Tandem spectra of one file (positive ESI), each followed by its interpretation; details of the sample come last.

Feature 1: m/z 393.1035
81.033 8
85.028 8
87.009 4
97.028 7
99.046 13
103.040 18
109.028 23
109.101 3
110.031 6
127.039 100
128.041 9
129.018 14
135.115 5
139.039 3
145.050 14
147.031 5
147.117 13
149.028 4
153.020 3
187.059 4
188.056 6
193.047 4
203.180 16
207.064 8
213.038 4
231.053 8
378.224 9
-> Fragments with one fitting formula: 147.117 C11H15+, 129.018 C5H5O4+, 127.039 C6H7O3+, 109.028 C6H5O2+, 85.028 C4H5O2+. No confident formula. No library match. Retention 307 s.

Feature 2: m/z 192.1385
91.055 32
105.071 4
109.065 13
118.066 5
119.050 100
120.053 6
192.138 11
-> The ion is C12H18NO+. This scan alone may not settle the call. Retention 316 s.

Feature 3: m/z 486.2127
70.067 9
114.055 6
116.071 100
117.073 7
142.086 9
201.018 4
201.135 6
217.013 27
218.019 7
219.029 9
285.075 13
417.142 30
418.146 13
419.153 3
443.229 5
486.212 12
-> Fragments with one fitting formula: 142.086 C7H12NO2+, 116.071 C5H10NO2+, 114.055 C5H8NO2+. No confident formula. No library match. Retention 319 s.

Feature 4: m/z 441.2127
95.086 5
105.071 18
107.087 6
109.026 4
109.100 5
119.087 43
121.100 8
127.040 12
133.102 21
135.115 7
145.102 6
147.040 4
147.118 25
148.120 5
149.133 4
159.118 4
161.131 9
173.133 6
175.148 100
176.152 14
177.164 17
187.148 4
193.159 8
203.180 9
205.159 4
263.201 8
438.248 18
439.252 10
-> Fragments with one fitting formula: 173.133 C13H17+, 145.102 C11H13+, 133.102 C10H13+. No confident formula. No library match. Retention 316 s.

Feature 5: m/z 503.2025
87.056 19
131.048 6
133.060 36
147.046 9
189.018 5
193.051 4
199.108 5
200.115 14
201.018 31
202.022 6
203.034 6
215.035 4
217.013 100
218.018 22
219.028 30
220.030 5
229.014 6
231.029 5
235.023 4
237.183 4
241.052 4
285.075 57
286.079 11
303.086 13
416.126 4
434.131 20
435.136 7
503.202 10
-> Tentative formulas, best first: C25H31N2O9+, score 0.71. If right, neutral C25H30N2O9, [M+H]+. Assuming C25H31N2O9+: fragment formulas: 303.086 C16H15O6+, 285.075 C16H13O5+, 231.029 C12H7O5+, 219.028 C11H7O5+, 203.034 C11H7O4+, 199.108 C9H15N2O3+, 133.060 C4H9N2O3+, 87.056 C3H7N2O+. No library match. Retention 297 s.

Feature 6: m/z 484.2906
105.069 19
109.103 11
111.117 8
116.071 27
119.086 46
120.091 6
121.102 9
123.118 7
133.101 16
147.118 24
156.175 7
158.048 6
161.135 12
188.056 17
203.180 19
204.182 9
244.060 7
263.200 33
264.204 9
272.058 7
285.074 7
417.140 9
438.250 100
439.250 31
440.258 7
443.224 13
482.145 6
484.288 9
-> Best ion formula, uncertain: C25H42NO8+. Retention 317 s.
Peaks: 484.288: precursor | 438.250: C23H36NO7+ (loss of C2H6O) | 263.200: C17H27O2+ | 244.060: C13H10NO4+ | 203.180: C15H23+ | 188.056: C7H10NO5+ | 156.175: C10H22N+ | 147.118: C11H15+ | 133.101: C10H13+ | 123.118: C9H15+ | 119.086: C9H11+ | 116.071: C5H10NO2+ | 111.117: C8H15+ | 105.069: C8H9+

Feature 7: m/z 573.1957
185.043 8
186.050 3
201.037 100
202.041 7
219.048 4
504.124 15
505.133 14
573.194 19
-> Likely formula C27H34O12 ([M+Na]+, ion C27H34NaO12+). Retention 314 s.
Peaks: 573.194: precursor | 505.133: C22H26NaO12+ (loss of C5H8) | 504.124: C22H25NaO12+• | 201.037: C6H10NaO6+ | 185.043: C6H10NaO5+

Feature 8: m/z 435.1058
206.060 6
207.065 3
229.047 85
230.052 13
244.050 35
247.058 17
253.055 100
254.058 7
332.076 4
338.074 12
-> The ion is C22H20NaO8+. Class: Coumarins and derivatives. This ion alone may not settle the call. Retention 306 s.
Peaks: 247.058: C11H12NaO5+ (loss of C11H8O3) | 244.050: C15H9NaO2+• | 229.047: C11H10NaO4+

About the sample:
Source given for the study: food metagenome
Mass spectrometer: maXis
Study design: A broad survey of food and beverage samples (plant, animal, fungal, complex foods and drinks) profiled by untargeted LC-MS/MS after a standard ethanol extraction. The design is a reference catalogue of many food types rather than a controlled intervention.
This injection: food category: food_source_plant; method: C18 reverse phase UHPLC, ESI positive, Bruker maXis impact HD; extract: ethanol-water (19:1); setting: solid material, frozen; material: Lemon_peel
Project: GFOP - Food - Beverage - Data set 1
